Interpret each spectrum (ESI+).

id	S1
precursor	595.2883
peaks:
335.2581 -- 1.00 C21H35O3+
67.0551 -- 0.31 C5H7+
81.0706 -- 0.28 C6H9+
95.0861 -- 0.23 C7H11+
93.0704 -- 0.19 C7H9+
79.0549 -- 0.19 C6H7+
98.9847 -- 0.13 H4O4P+
107.0860 -- 0.11 C8H11+
91.0548 -- 0.11 C7H7+
55.0551 -- 0.09 C4H7+
109.1015 -- 0.09 C8H13+
69.0707 -- 0.08 C5H9+
105.0702 -- 0.08 C8H9+
81.0342 -- 0.07 C5H5O+
121.1014 -- 0.07 C9H13+
119.0859 -- 0.06 C9H11+
57.0344 -- 0.05 C3H5O+
135.1172 -- 0.05 C10H15+
133.1015 -- 0.04 C10H13+
261.0373 -- 0.04 C6H14O9P+
//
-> Probably LPI 18:3, C27H47O12P, as [M+H]+. Estimated probability 0.71. Collision energy 27.5.

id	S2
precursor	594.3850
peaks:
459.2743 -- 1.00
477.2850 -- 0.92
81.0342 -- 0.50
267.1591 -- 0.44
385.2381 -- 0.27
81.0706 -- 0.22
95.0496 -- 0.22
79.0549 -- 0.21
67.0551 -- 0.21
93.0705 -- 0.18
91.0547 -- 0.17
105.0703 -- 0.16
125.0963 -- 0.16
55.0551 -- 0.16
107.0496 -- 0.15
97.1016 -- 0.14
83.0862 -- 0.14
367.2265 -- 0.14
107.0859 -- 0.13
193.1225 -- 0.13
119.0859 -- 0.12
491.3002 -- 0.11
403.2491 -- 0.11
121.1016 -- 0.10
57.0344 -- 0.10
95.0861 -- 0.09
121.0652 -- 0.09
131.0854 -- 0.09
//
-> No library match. No confident formula. Fragments with one fitting formula: 131.0854 C10H11+, 125.0963 C8H13O+, 121.1016 C9H13+, 121.0652 C8H9O+, 119.0859 C9H11+, 107.0859 C8H11+, 107.0496 C7H7O+, 105.0703 C8H9+, 97.1016 C7H13+, 95.0861 C7H11+, 95.0496 C6H7O+, 93.0705 C7H9+, 91.0547 C7H7+, 83.0862 C6H11+, 81.0706 C6H9+, 81.0342 C5H5O+, 79.0549 C6H7+. Collision energy 27.5.

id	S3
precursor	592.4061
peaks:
140.1070 -- 1.00 C8H14NO+
412.3419 -- 0.81 C24H46NO4+ loss of C6H12O6
128.1071 -- 0.33 C7H14NO+
122.0967 -- 0.31 C8H12N+
93.0704 -- 0.30 C7H9+
123.0806 -- 0.27 C8H11O+
394.3312 -- 0.25 C24H44NO3+ loss of C6H14O7
81.0706 -- 0.25 C6H9+
95.0862 -- 0.21 C7H11+
79.0548 -- 0.21 C6H7+
67.0550 -- 0.19 C5H7+
111.0810 -- 0.18 C7H11O+
105.0704 -- 0.17 C8H9+
94.0660 -- 0.14 C6H8N+
141.0909 -- 0.11 C8H13O2+
55.0551 -- 0.10 C4H7+
382.3311 -- 0.09 C23H44NO3+
110.0967 -- 0.09 C7H12N+
574.3478 -- 0.09
91.0546 -- 0.08 C7H7+
95.0497 -- 0.07 C6H7O+
292.1978 -- 0.07
119.0862 -- 0.07 C9H11+
107.0859 -- 0.06 C8H11+
83.0861 -- 0.06 C6H11+
97.0653 -- 0.06 C6H9O+
97.1016 -- 0.06 C7H13+
69.0343 -- 0.06 C4H5O+
//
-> Probably HexCer 24:1;O4, C30H57NO10, as [M+H]+. Estimated probability 0.74. Collision energy 27.5.

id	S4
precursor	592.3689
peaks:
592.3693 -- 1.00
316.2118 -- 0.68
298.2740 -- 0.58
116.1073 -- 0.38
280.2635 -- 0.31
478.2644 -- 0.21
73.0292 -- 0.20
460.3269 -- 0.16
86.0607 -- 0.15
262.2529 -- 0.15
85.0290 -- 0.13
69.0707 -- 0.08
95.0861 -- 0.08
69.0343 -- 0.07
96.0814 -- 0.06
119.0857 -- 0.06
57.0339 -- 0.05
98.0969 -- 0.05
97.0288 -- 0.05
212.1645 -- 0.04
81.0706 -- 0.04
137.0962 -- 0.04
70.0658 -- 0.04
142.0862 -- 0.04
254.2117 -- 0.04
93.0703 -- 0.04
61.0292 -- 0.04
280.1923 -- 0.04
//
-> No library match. Ranked ion formulas (unconfirmed): C29H54NO11+ (score 0.75, explains 100%). Under C29H54NO11+: fragment formulas: 478.2644 C22H40NO10+, 460.3269 C24H46NO7+, 316.2118 C16H30NO5+, 298.2740 C18H36NO2+, 280.2635 C18H34NO+, 280.1923 C16H26NO3+, 262.2529 C18H32N+, 254.2117 C15H28NO2+, 212.1645 C12H22NO2+, 137.0962 C9H13O+, 119.0857 C9H11+, 97.0288 C5H5O2+, 95.0861 C7H11+, 93.0703 C7H9+, 85.0290 C4H5O2+, 81.0706 C6H9+, 73.0292 C3H5O2+, 69.0707 C5H9+, 69.0343 C4H5O+, 61.0292 C2H5O2+, 57.0339 C3H5O+. Losses from the precursor: C5H8O4 to 460.3269. Collision energy 27.5.

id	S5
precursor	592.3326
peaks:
332.2066 -- 1.00 C16H30NO6+
116.1073 -- 0.51 C6H14NO+
430.2801 -- 0.28 C22H40NO7+ loss of C6H10O5
214.1802 -- 0.27 C12H24NO2+
416.1421 -- 0.22
494.2596 -- 0.21 C22H40NO11+ loss of C6H10O
384.1160 -- 0.17 C13H22NO12+
86.0607 -- 0.14 C4H8NO+
592.3317 -- 0.14 precursor
99.0809 -- 0.09 C6H11O+
383.1129 -- 0.08
98.0970 -- 0.07 C6H12N+
71.0864 -- 0.06 C5H11+
286.2000 -- 0.06
415.1383 -- 0.06
69.0343 -- 0.06 C4H5O+
270.2064 -- 0.05 C15H28NO3+
287.0541 -- 0.05
261.1328 -- 0.05
85.0291 -- 0.05 C4H5O2+
//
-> Tentative composition C28H50NO12+. Estimated probability 0.78. Collision energy 27.5.

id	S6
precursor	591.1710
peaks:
415.1386 -- 1.00 C22H23O8+ loss of C6H8O6
383.1123 -- 0.96 C21H19O7+
257.0445 -- 0.35 C14H9O5+
287.0549 -- 0.15 C15H11O6+
591.1707 -- 0.15 precursor
286.0471 -- 0.14 C15H10O6+•
258.0518 -- 0.05
//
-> Tentative composition C28H31O14+. Estimated probability 0.58. Collision energy 27.5.

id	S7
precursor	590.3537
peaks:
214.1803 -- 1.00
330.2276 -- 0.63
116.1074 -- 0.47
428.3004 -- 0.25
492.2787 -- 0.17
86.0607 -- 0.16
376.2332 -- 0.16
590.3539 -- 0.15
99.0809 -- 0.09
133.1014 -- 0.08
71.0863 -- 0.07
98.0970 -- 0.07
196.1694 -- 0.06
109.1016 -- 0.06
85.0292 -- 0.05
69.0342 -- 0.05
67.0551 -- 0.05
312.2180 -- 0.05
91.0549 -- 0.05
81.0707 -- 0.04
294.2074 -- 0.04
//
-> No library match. Ranked ion formulas (unconfirmed): C29H52NO11+ (score 0.79, explains 91%). Under C29H52NO11+: assigned ions: 428.3004 C23H42NO6+, 376.2332 C18H34NO7+, 330.2276 C17H32NO5+, 312.2180 C17H30NO4+, 294.2074 C17H28NO3+, 214.1803 C12H24NO2+, 196.1694 C12H22NO+, 133.1014 C10H13+, 109.1016 C8H13+, 99.0809 C6H11O+, 91.0549 C7H7+, 85.0292 C4H5O2+, 81.0707 C6H9+, 71.0863 C5H11+, 69.0342 C4H5O+, 67.0551 C5H7+. Losses from the precursor: C6H10O5 to 428.3004. Collision energy 27.5.

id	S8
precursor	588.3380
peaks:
258.1701 -- 1.00 C13H24NO4+
374.2173 -- 0.62 C18H32NO7+
212.1645 -- 0.49 C12H22NO2+
588.3383 -- 0.17 precursor
196.1696 -- 0.15 C12H22NO+
85.0291 -- 0.15 C4H5O2+
222.1490 -- 0.13 C13H20NO2+
86.0606 -- 0.09 C4H8NO+
426.2849 -- 0.09 C23H40NO6+ loss of C6H10O5
198.1489 -- 0.08 C11H20NO2+
240.1598 -- 0.07 C13H22NO3+
142.0863 -- 0.07 C7H12NO2+
69.0343 -- 0.07 C4H5O+
420.2228 -- 0.06 C19H34NO9+ loss of C10H16O2
97.0289 -- 0.05 C5H5O2+
87.0446 -- 0.05 C4H7O2+
116.1073 -- 0.05 C6H14NO+
120.0810 -- 0.05 C8H10N+
91.0548 -- 0.04 C7H7+
194.1540 -- 0.04 C12H20NO+
//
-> Tentative composition C29H50NO11+. Estimated probability 0.81. Collision energy 27.5.

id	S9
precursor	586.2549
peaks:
120.0811 -- 1.00 C8H10N+
146.0601 -- 0.65 C9H8NO+
309.1234 -- 0.42 C18H17N2O3+
136.0758 -- 0.28 C8H10NO+
355.1288 -- 0.27 C19H19N2O5+
270.1125 -- 0.15 C16H16NO3+
91.0548 -- 0.13 C7H7+
162.0551 -- 0.12 C9H8NO2+
417.1811 -- 0.10 C25H25N2O4+ loss of C8H11NO3
119.0495 -- 0.07 C8H7O+
128.0495 -- 0.07 C9H6N+
103.0547 -- 0.07 C8H7+
258.1121 -- 0.06 C15H16NO3+
405.1804 -- 0.05 C24H25N2O4+ loss of C9H11NO3
118.0654 -- 0.05 C8H8N+
182.0816 -- 0.04 C9H12NO3+
57.0708 -- 0.04 C4H9+
//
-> C33H36N3O7+; most likely C33H35N3O7 as [M+H]+. No structure assigned. Estimated probability 0.75. Collision energy 27.5.

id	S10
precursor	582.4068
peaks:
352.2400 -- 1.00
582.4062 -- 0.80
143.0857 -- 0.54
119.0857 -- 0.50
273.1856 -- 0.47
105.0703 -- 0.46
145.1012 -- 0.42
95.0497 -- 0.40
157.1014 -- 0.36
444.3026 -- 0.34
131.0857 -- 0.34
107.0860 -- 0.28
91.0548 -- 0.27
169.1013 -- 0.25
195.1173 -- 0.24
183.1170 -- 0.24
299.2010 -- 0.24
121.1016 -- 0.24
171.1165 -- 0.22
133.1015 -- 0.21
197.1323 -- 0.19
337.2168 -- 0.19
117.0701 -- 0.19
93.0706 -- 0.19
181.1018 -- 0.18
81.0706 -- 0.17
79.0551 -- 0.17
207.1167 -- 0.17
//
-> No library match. No confident formula. Fragments with one fitting formula: 169.1013 C13H13+, 157.1014 C12H13+, 145.1012 C11H13+, 143.0857 C11H11+, 133.1015 C10H13+, 131.0857 C10H11+, 121.1016 C9H13+, 119.0857 C9H11+, 117.0701 C9H9+, 107.0860 C8H11+, 105.0703 C8H9+, 95.0497 C6H7O+, 93.0706 C7H9+, 91.0548 C7H7+, 81.0706 C6H9+, 79.0551 C6H7+. Collision energy 27.5.

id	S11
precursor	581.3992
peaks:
581.3989 -- 1.00 precursor
119.0858 -- 0.40 C9H11+
105.0703 -- 0.37 C8H9+
121.1015 -- 0.35 C9H13+
93.0705 -- 0.33 C7H9+
133.1013 -- 0.33 C10H13+
221.1541 -- 0.32 C14H21O2+
145.1013 -- 0.30 C11H13+
157.1012 -- 0.29 C12H13+
107.0860 -- 0.28 C8H11+
81.0706 -- 0.25 C6H9+
167.1066 -- 0.23 C10H15O2+
91.0549 -- 0.22 C7H7+
95.0859 -- 0.20 C7H11+
131.0858 -- 0.20 C10H11+
143.0856 -- 0.19 C11H11+
171.1169 -- 0.17 C13H15+
79.0550 -- 0.17 C6H7+
67.0551 -- 0.17 C5H7+
165.0913 -- 0.16 C10H13O2+
149.0963 -- 0.15 C10H13O+
159.1170 -- 0.14 C12H15+
109.1015 -- 0.14 C8H13+
169.1014 -- 0.14 C13H13+
183.1171 -- 0.12 C14H15+
563.3883 -- 0.12 C40H51O2+ loss of H2O
147.0806 -- 0.12 C10H11O+
95.0497 -- 0.12 C6H7O+
//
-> C40H53O3+; most likely C40H52O3 as [M+H]+. No structure assigned. Estimated probability 0.76. Collision energy 27.5.

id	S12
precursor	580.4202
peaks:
337.2735 -- 1.00 C21H37O3+
545.3828 -- 0.77 C33H53O6+ loss of H2O + NH3
283.1538 -- 0.74 C15H23O5+
227.1277 -- 0.61 C12H19O4+
81.0705 -- 0.44 C6H9+
95.0859 -- 0.42 C7H11+
67.0550 -- 0.37 C5H7+
163.1117 -- 0.34 C11H15O+
135.1167 -- 0.33 C10H15+
93.0703 -- 0.28 C7H9+
79.0549 -- 0.22 C6H7+
107.0859 -- 0.21 C8H11+
145.1011 -- 0.20 C11H13+
83.0861 -- 0.17 C6H11+
55.0550 -- 0.16 C4H7+
69.0705 -- 0.14 C5H9+
91.0548 -- 0.12 C7H7+
109.1015 -- 0.12 C8H13+
57.0342 -- 0.11 C3H5O+
105.0702 -- 0.11 C8H9+
530.3854 -- 0.09 C32H52NO5+ loss of CH6O2
119.0856 -- 0.09 C9H11+
121.1013 -- 0.09 C9H13+
468.3748 -- 0.09
181.1227 -- 0.08 C11H17O2+
70.8952 -- 0.08
117.0700 -- 0.07 C9H9+
95.0495 -- 0.06 C6H7O+
//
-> Tentative composition C33H58NO7+. Collision energy 27.5.

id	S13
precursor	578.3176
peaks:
578.3177 -- 1.00 precursor
330.2641 -- 0.58 C18H36NO4+
312.2536 -- 0.26 C18H34NO3+
534.3278 -- 0.25 C26H48NO10+ loss of CO2
294.2430 -- 0.17 C18H32NO2+
85.0291 -- 0.11 C4H5O2+
276.2323 -- 0.10 C18H30NO+
69.0343 -- 0.09 C4H5O+
127.0392 -- 0.08 C6H7O3+
81.0342 -- 0.07 C5H5O+
67.0551 -- 0.07 C5H7+
109.0288 -- 0.06 C6H5O2+
167.0701 -- 0.04 C9H11O3+
97.0290 -- 0.04 C5H5O2+
81.0706 -- 0.04 C6H9+
95.0861 -- 0.04 C7H11+
250.2171 -- 0.03 C16H28NO+
99.0448 -- 0.03 C5H7O2+
69.0707 -- 0.03 C5H9+
266.2478 -- 0.02 C17H32NO+
93.0705 -- 0.02 C7H9+
//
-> Tentative composition C27H48NO12+. Estimated probability 0.51. Collision energy 27.5.

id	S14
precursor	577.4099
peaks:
81.0706 -- 1.00 C6H9+
67.0551 -- 0.82 C5H7+
527.3732 -- 0.73 C33H51O5+ loss of CH6O2
545.3842 -- 0.67 C33H53O6+ loss of CH4O
93.0705 -- 0.65 C7H9+
95.0861 -- 0.60 C7H11+
105.0703 -- 0.58 C8H9+
79.0549 -- 0.57 C6H7+
91.0548 -- 0.46 C7H7+
107.0859 -- 0.43 C8H11+
119.0858 -- 0.37 C9H11+
121.1014 -- 0.35 C9H13+
131.0857 -- 0.34 C10H11+
55.0551 -- 0.34 C4H7+
69.0707 -- 0.29 C5H9+
133.1012 -- 0.29 C10H13+
109.1015 -- 0.26 C8H13+
145.1011 -- 0.26 C11H13+
81.0341 -- 0.25 C5H5O+
147.1168 -- 0.24 C11H15+
267.1592 -- 0.23 C15H23O4+
83.0862 -- 0.22 C6H11+
159.1170 -- 0.21 C12H15+
117.0702 -- 0.20 C9H9+
95.0497 -- 0.20 C6H7O+
335.2592 -- 0.18 C21H35O3+
453.3381 -- 0.18
97.1018 -- 0.18 C7H13+
//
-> C34H57O7+; most likely C34H56O7 as [M+H]+. No structure assigned. Estimated probability 0.76. Collision energy 27.5.

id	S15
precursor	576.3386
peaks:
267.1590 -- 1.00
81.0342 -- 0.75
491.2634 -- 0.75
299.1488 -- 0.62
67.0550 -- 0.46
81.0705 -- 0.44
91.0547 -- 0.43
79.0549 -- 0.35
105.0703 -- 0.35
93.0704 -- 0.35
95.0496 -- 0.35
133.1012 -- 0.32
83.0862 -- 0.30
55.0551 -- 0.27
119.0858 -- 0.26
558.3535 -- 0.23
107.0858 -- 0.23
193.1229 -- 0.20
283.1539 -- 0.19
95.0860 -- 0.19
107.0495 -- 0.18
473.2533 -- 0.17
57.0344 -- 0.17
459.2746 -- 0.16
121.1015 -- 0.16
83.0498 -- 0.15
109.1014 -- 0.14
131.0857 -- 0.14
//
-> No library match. Ranked ion formulas (unconfirmed): C28H50NO11+ (score 0.67, explains 92%). Under C28H50NO11+: fragments: 491.2634 C27H39O8+, 473.2533 C27H37O7+, 459.2746 C27H39O6+, 299.1488 C15H23O6+, 283.1539 C15H23O5+, 267.1590 C15H23O4+, 193.1229 C12H17O2+, 133.1012 C10H13+, 131.0857 C10H11+, 121.1015 C9H13+, 119.0858 C9H11+, 109.1014 C8H13+, 107.0858 C8H11+, 107.0495 C7H7O+, 105.0703 C8H9+, 95.0860 C7H11+, 95.0496 C6H7O+, 93.0704 C7H9+, 91.0547 C7H7+, 83.0862 C6H11+, 83.0498 C5H7O+, 81.0705 C6H9+, 81.0342 C5H5O+, 79.0549 C6H7+, 67.0550 C5H7+, 57.0344 C3H5O+, 55.0551 C4H7+. Collision energy 27.5.

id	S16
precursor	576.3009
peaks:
576.3014 -- 1.00 precursor
264.2322 -- 0.41 C17H30NO+
282.2426 -- 0.32 C17H32NO2+
444.2958 -- 0.25 C23H42NO7+ loss of C4H4O5
248.2374 -- 0.22 C17H30N+
266.2478 -- 0.20 C17H32NO+
532.3115 -- 0.14 C26H46NO10+ loss of CO2
428.3008 -- 0.10 C23H42NO6+ loss of C4H4O6
85.0290 -- 0.09 C4H5O2+
69.0344 -- 0.08 C4H5O+
86.0970 -- 0.08 C5H12N+
96.0813 -- 0.06 C6H10N+
97.0288 -- 0.05 C5H5O2+
472.2912 -- 0.05 C24H42NO8+ loss of C3H4O4
69.0707 -- 0.04 C5H9+
310.2369 -- 0.04
70.0659 -- 0.04 C4H8N+
81.0707 -- 0.03 C6H9+
292.2275 -- 0.03 C18H30NO2+
127.0392 -- 0.03 C6H7O3+
81.0341 -- 0.03 C5H5O+
87.0447 -- 0.03 C4H7O2+
67.0552 -- 0.02 C5H7+
73.0290 -- 0.02 C3H5O2+
328.2483 -- 0.02 C18H34NO4+
55.0551 -- 0.02 C4H7+
61.0291 -- 0.02 C2H5O2+
93.0708 -- 0.02 C7H9+
//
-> Tentative composition C27H46NO12+. Estimated probability 0.57. Collision energy 27.5.

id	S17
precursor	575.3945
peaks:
67.0551 -- 1.00 C5H7+
81.0706 -- 0.92 C6H9+
93.0705 -- 0.75 C7H9+
91.0548 -- 0.74 C7H7+
79.0549 -- 0.67 C6H7+
95.0861 -- 0.59 C7H11+
105.0703 -- 0.58 C8H9+
55.0551 -- 0.48 C4H7+
107.0859 -- 0.43 C8H11+
557.3409 -- 0.43
119.0859 -- 0.42 C9H11+
275.2006 -- 0.41 C18H27O2+
145.1011 -- 0.40 C11H13+
133.1014 -- 0.39 C10H13+
131.0857 -- 0.38 C10H11+
543.3667 -- 0.37
525.3569 -- 0.34 C33H49O5+ loss of CH6O2
83.0863 -- 0.32 C6H11+
121.1015 -- 0.30 C9H13+
109.1015 -- 0.30 C8H13+
117.0704 -- 0.28 C9H9+
95.0498 -- 0.25 C6H7O+
283.1553 -- 0.24 C15H23O5+
69.0707 -- 0.23 C5H9+
97.0654 -- 0.23 C6H9O+
163.1115 -- 0.23 C11H15O+
135.1166 -- 0.22 C10H15+
143.0858 -- 0.21 C11H11+
//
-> C34H55O7+; most likely C34H54O7 as [M+H]+. No structure assigned. Estimated probability 0.75. Collision energy 27.5.

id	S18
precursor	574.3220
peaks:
244.1544 -- 1.00 C12H22NO4+
374.2174 -- 0.16 C18H32NO7+
208.1333 -- 0.15 C12H18NO2+
212.1645 -- 0.14 C12H22NO2+
182.1541 -- 0.10 C11H20NO+
85.0291 -- 0.10 C4H5O2+
226.1437 -- 0.07 C12H20NO3+
184.1332 -- 0.07 C10H18NO2+
//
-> Tentative composition C28H48NO11+. Estimated probability 0.83. Collision energy 27.5.

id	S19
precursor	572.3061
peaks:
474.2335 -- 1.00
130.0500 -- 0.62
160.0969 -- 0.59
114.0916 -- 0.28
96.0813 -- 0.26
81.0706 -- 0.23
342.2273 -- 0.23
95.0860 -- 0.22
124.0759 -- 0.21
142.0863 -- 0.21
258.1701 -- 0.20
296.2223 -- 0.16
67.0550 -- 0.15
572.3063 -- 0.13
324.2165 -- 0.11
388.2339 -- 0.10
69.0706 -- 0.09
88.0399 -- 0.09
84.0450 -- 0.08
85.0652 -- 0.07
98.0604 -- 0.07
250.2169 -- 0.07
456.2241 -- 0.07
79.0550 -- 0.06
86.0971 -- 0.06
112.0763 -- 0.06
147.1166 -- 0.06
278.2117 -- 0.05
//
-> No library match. Ranked ion formulas (unconfirmed): C28H46NO11+ (score 0.79, explains 100%). Under C28H46NO11+: peaks explained: 474.2335 C22H36NO10+, 456.2241 C22H34NO9+, 388.2339 C19H34NO7+, 342.2273 C18H32NO5+, 324.2165 C18H30NO4+, 296.2223 C17H30NO3+, 278.2117 C17H28NO2+, 258.1701 C13H24NO4+, 250.2169 C16H28NO+, 160.0969 C7H14NO3+, 147.1166 C11H15+, 95.0860 C7H11+, 85.0652 C5H9O+, 81.0706 C6H9+, 79.0550 C6H7+, 69.0706 C5H9+, 67.0550 C5H7+. Collision energy 27.5.

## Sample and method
Organism listed for the study: Causonis japonica
Acquired on: Q Exactive
Study: Reference metabolome of Causonis japonica, several tissues, redundant spectra removed
